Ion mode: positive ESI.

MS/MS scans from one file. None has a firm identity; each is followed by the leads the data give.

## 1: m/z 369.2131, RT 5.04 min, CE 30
strong (>30%): 369.213 [precursor]
medium (5-30%): 58.065 [C3H8N+] 241.155 [C12H21N2O3+ (loss of C5H8N2O2)] 324.326 352.187 [C17H26N3O5+ (loss of NH3)]
weak (<5%): 84.081 [C5H10N+] 116.107 [C6H14NO+] 122.071 [C6H8N3+] 128.107 [C7H14NO+] 223.105 226.849 230.064 248.074 324.192 [C16H26N3O4+ (loss of CH3NO)]
Interpretation: Best ion formula, uncertain: C17H29N4O5+. Estimated probability 0.59.

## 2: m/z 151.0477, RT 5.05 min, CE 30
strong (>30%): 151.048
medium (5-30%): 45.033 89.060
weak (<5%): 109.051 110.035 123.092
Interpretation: The ion is C5H8N2NaO2+. Another ion of the same compound would help confirm this.

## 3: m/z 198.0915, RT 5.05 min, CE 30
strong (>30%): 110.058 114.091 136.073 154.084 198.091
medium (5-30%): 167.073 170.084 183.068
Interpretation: Best ion formula, uncertain: C13H12NO+. Another ion of the same compound would help confirm this.

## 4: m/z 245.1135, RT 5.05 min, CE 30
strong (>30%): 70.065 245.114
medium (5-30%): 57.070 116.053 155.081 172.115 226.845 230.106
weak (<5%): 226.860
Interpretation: Fragments with one fitting formula: 155.081 C7H11N2O2+, 70.065 C4H8N+, 57.070 C4H9+. Commonly read as 70.065 (proline immonium), though other structures fit.

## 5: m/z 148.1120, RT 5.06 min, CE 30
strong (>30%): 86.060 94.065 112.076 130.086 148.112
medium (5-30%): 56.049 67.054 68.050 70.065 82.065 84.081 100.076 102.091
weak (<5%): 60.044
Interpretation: The ion is C10H14N+.

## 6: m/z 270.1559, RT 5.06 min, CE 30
strong (>30%): 70.065 [C4H8N+] 139.087 [C7H11N2O+ (loss of C4H9N3O2)] 211.108 [C10H15N2O3+ (loss of CH5N3)] 270.156 [precursor]
medium (5-30%): 86.060 [C4H8NO+ (loss of C7H12N4O2)] 111.092 [C6H11N2+ (loss of C5H9N3O3)] 141.066 [C6H9N2O2+ (loss of C5H11N3O)] 165.102 [C9H13N2O+ (loss of C2H7N3O2)] 210.123 [C10H16N3O2+ (loss of CH4N2O)] 226.846 226.849
weak (<5%): 124.076 [C7H10NO+ (loss of C4H10N4O2)] 124.087 [C6H10N3+ (loss of C5H10N2O3)] 183.113 [C9H15N2O2+ (loss of C2H5N3O)]
Interpretation: Best ion formula, uncertain: C11H20N5O3+. Estimated probability 0.79.

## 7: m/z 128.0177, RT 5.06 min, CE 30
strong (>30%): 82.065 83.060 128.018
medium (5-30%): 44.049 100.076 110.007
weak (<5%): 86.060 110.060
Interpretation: Losses from the precursor: H2O to 110.007.

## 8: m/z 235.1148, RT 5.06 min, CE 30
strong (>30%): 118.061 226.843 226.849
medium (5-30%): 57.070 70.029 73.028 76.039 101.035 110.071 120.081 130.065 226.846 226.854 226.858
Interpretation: The ion at 118.061 would be the monomer if this is a proton-bound dimer. Fragments with one fitting formula: 110.071 C5H8N3+, 101.035 C3H5N2O2+, 76.039 C2H6NO2+, 70.029 C3H4NO+, 57.070 C4H9+.
